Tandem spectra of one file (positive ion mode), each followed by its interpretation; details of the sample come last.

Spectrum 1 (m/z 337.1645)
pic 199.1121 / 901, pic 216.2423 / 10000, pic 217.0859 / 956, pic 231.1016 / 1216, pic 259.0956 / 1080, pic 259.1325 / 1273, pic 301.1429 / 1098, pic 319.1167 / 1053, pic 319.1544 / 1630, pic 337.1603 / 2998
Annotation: Mass differences fit H2O to 319.1544. Likely formula C18H24O6 ([M+H]+, ion C18H25O6+). tR 14.9 min.

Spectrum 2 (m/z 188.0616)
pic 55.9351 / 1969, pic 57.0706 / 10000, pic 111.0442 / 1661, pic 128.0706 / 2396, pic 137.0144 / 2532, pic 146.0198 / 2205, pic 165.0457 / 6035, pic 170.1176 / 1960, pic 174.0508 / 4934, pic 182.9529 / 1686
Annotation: Small ions: 128.0706 C6H10NO2+, 111.0442 C6H7O2+. tR 15.3 min.

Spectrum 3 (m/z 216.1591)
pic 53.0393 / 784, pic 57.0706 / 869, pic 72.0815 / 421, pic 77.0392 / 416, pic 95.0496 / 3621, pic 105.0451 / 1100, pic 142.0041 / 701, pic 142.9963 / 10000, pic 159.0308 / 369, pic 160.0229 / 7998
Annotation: Best ion formula, uncertain: C11H22NO3+. Some main peaks are unassigned, so the spectrum may be mixed. tR 16.6 min.

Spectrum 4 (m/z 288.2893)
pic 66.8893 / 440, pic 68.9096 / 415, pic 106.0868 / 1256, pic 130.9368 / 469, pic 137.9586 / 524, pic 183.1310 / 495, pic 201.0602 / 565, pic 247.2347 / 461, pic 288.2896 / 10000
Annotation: Best ion formula, uncertain: C17H38NO2+. tR 16.7 min.

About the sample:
Source given for the study: environmental samples
Method: laboratory 8
Extract: PPL solid-phase extraction
Material: algae extract 15% in marine DOM
Title: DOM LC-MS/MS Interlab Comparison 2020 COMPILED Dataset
